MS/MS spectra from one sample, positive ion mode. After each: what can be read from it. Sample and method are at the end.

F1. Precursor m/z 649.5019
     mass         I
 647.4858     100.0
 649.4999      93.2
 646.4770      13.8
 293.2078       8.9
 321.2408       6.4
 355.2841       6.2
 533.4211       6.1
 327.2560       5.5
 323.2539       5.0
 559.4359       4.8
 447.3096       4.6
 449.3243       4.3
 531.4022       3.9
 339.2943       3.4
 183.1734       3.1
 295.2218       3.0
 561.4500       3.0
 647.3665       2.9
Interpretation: Best ion formula, uncertain: C37H70NaO7+. Another ion of the same compound would help confirm this. Eluted at 666 s.

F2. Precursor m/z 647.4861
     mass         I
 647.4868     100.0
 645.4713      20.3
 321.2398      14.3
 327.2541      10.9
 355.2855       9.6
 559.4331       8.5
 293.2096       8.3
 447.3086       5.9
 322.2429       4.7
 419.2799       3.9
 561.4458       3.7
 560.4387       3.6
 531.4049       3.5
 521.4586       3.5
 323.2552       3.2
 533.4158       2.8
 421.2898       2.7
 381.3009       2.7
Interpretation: Best ion formula, uncertain: C37H68NaO7+. This scan alone may not settle the call. Eluted at 667 s.

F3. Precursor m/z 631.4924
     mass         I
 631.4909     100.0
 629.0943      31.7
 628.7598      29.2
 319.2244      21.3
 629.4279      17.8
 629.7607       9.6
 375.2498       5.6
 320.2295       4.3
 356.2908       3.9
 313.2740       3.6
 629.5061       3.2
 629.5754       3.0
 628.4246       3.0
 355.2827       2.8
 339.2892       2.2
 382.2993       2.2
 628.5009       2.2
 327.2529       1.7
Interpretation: Best ion formula, uncertain: C37H68NaO6+. Eluted at 668 s.

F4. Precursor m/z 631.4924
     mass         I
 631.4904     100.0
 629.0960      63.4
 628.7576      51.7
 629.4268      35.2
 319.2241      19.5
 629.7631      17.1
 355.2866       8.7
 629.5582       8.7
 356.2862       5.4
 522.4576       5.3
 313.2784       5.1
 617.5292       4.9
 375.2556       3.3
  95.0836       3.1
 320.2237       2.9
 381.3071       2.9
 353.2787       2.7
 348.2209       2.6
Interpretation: Best ion formula, uncertain: C37H68NaO6+. Much of the strong signal is not assigned to this ion. Eluted at 670 s.

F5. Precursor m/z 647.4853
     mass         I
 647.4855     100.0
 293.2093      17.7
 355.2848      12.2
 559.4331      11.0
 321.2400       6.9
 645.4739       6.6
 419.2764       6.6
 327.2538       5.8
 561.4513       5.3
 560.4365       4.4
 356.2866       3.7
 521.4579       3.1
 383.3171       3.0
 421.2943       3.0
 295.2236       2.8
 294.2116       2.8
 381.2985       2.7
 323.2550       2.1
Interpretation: Best ion formula, uncertain: C37H68NaO7+. This scan alone may not settle the call. Eluted at 671 s.
Annotated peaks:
- 647.4855 = precursor
- 561.4513 = C35H61O5+ (loss of C2H7NaO2)
- 421.2943 = C25H41O5+
- 419.2764 = C23H40NaO5+
- 381.2985 = C23H41O4+
- 355.2848 = C21H39O4+
- 323.2550 = C18H36NaO3+
- 321.2400 = C18H34NaO3+
- 295.2236 = C16H32NaO3+
- 293.2093 = C16H30NaO3+

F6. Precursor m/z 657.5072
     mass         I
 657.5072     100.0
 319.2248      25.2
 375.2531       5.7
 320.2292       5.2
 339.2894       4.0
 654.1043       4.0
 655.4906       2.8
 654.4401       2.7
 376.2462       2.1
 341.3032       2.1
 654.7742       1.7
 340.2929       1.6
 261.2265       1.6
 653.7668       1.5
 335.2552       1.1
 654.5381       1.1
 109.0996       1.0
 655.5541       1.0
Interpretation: Best ion formula, uncertain: C39H70NaO6+. This scan alone may not settle the call. Eluted at 671 s.
Annotated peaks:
- 657.5072 = precursor
- 375.2531 = C23H35O4+
- 341.3032 = C21H41O3+
- 339.2894 = C21H39O3+
- 335.2552 = C19H36NaO3+
- 319.2248 = C18H32NaO3+

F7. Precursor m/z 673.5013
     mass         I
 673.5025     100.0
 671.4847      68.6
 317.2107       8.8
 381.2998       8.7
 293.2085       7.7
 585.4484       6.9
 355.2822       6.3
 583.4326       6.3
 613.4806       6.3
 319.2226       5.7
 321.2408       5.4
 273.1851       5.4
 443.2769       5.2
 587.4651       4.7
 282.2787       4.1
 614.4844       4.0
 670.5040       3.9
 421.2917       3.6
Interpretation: Best ion formula, uncertain: C39H70NaO7+. This scan alone may not settle the call. Eluted at 671 s.

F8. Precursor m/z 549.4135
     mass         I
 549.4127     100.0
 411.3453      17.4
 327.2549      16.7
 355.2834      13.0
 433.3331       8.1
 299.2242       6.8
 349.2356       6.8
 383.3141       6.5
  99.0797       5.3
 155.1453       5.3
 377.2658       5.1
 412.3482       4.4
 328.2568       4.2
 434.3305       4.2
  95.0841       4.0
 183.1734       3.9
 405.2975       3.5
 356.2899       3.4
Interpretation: Ion formula C31H58NaO6+; adduct and structure open. This scan alone may not settle the call. Eluted at 672 s.

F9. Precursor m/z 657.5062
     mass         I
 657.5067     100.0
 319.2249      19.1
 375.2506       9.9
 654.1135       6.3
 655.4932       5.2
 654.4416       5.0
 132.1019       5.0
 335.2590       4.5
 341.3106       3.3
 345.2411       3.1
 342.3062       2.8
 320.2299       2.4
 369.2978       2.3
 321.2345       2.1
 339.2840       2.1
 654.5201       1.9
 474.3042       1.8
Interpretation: Best ion formula, uncertain: C39H70NaO6+. Eluted at 673 s.

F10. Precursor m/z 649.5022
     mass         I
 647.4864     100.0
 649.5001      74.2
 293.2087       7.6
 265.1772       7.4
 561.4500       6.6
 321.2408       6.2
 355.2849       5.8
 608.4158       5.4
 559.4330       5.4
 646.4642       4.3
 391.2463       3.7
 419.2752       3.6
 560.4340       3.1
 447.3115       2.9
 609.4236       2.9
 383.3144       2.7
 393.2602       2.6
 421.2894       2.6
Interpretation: Ranked ion formulas (unconfirmed): C37H70NaO7+ (74% of fragment height). Eluted at 674 s.

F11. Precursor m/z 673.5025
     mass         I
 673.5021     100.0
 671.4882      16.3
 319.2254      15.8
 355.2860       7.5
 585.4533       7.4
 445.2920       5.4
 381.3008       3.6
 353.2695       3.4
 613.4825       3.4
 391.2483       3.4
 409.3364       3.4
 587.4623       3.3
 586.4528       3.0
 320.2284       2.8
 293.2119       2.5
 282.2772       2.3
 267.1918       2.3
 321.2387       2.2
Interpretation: Best ion formula, uncertain: C39H70NaO7+. This scan alone may not settle the call. Eluted at 675 s.

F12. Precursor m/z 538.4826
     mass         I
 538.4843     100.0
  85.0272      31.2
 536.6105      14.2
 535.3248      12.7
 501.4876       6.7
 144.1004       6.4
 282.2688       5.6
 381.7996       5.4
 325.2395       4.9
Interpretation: Best ion formula, uncertain: C33H64NO4+. Eluted at 675 s.

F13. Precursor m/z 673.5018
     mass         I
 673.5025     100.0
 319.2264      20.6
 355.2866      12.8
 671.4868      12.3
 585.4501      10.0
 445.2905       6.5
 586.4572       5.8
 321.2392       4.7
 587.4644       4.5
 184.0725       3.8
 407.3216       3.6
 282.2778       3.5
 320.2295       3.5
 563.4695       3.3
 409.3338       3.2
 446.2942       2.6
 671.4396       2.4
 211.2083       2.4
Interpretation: Best ion formula, uncertain: C39H70NaO7+. This scan alone may not settle the call. Eluted at 675 s.

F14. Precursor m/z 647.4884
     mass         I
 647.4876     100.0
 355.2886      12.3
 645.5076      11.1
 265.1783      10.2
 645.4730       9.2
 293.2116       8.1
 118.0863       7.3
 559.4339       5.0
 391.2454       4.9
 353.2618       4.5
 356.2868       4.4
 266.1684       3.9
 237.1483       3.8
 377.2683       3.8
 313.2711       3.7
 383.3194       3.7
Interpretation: Best ion formula, uncertain: C37H68NaO7+. This scan alone may not settle the call. Eluted at 676 s.

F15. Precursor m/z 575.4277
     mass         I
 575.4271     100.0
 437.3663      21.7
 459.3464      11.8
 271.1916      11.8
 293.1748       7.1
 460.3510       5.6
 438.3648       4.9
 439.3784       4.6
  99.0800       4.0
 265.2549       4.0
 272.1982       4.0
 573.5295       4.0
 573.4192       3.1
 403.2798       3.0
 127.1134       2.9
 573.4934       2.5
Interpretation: Ion formula C33H60NaO6+; adduct and structure open. This scan alone may not settle the call. Eluted at 677 s.

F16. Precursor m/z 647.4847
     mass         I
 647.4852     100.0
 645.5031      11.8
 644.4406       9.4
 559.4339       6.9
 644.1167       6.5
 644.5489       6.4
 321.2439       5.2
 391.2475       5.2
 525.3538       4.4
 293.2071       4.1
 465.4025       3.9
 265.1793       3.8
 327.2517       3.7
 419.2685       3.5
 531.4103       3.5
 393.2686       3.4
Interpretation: Best ion formula, uncertain: C37H68NaO7+. This scan alone may not settle the call. Eluted at 683 s.

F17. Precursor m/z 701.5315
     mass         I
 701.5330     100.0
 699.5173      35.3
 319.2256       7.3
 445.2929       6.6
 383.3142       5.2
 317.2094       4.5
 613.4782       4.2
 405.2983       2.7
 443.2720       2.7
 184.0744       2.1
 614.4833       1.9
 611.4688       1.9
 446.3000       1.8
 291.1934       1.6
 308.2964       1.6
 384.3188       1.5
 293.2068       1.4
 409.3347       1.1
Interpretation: Best ion formula, uncertain: C41H74NaO7+. This scan alone may not settle the call. Eluted at 690 s.

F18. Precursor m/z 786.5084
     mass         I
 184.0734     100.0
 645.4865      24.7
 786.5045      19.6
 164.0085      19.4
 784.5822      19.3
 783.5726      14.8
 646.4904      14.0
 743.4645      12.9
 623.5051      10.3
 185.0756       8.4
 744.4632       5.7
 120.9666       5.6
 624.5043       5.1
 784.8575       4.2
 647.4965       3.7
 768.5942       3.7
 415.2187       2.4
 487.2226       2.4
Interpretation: Best ion formula, uncertain: C43H74NNaO8P+. Class: Glycerophospholipids. Eluted at 691 s.
Annotated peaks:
- 786.5045 = precursor
- 646.4904 = C37H70NNaO4P+ (loss of C6H4O4)
- 164.0085 = C2H8NNaO4P+

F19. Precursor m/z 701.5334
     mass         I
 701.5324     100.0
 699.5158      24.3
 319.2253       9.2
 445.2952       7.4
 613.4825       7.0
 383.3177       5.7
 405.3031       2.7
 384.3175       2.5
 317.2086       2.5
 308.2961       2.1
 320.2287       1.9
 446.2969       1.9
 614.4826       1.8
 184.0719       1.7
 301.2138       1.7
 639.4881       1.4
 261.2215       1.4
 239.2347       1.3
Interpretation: Best ion formula, uncertain: C41H74NaO7+. This scan alone may not settle the call. Eluted at 692 s.

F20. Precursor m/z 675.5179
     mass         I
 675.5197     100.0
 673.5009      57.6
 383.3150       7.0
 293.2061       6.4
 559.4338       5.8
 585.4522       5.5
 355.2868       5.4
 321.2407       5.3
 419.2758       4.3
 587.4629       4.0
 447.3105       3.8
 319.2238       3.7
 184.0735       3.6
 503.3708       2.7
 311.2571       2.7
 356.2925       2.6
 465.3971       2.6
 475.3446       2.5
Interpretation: Best ion formula, uncertain: C39H72NaO7+. This scan alone may not settle the call. Eluted at 693 s.

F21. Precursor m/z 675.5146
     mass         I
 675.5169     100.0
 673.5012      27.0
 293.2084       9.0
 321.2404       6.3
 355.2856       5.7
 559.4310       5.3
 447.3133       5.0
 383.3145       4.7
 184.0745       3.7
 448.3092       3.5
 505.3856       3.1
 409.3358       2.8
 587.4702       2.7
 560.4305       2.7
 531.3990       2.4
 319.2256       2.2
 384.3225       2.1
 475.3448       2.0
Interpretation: Best ion formula, uncertain: C39H72NaO7+. This scan alone may not settle the call. Eluted at 694 s.

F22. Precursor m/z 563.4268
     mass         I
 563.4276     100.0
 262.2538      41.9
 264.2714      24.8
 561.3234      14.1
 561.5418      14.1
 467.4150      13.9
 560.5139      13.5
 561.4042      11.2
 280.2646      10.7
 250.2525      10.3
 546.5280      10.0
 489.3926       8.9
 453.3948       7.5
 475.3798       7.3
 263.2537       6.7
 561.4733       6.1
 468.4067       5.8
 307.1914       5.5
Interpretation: Best ion formula, uncertain: C32H60NaO6+. This scan alone may not settle the call. Much of the strong signal is not assigned to this ion. Eluted at 694 s.

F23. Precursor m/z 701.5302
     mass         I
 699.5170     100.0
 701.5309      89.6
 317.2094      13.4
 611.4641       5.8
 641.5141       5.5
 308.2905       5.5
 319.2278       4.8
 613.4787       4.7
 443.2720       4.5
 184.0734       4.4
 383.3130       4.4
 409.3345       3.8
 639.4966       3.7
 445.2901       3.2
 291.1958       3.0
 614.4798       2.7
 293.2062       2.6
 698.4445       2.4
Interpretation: Best ion formula, uncertain: C41H74NaO7+. This scan alone may not settle the call. Eluted at 696 s.

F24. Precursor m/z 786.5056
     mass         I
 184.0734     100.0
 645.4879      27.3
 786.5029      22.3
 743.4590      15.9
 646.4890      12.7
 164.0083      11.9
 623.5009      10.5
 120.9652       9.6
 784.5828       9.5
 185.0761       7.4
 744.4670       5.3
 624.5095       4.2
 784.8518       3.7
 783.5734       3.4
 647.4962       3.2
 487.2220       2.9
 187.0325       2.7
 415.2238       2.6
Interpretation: Ion formula C43H74NNaO8P+; adduct and structure open. Class: Glycerophospholipids. Eluted at 697 s.
Annotated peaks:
- 786.5029 = precursor
- 743.4590 = C41H69NaO8P+ (loss of C2H5N)
- 645.4879 = C39H68NO4P+•
- 164.0083 = C2H8NNaO4P+

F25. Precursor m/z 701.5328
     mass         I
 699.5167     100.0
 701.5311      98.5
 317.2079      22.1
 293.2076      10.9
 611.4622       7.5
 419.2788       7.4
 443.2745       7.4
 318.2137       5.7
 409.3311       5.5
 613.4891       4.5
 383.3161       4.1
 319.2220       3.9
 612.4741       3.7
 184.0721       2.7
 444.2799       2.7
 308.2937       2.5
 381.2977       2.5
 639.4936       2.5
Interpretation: Best ion formula, uncertain: C41H74NaO7+. This scan alone may not settle the call. Eluted at 698 s.

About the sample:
Source given for the study: food metagenome
MS platform: maXis
Setting: solid material, frozen
Method: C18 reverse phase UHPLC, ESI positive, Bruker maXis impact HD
Extract: ethanol-water (19:1)
Material: Egg_omelet_or_scrambled_egg_with_meat_made_without_fat
Project: GFOP - Food - Beverage - Data set 1
Keywords: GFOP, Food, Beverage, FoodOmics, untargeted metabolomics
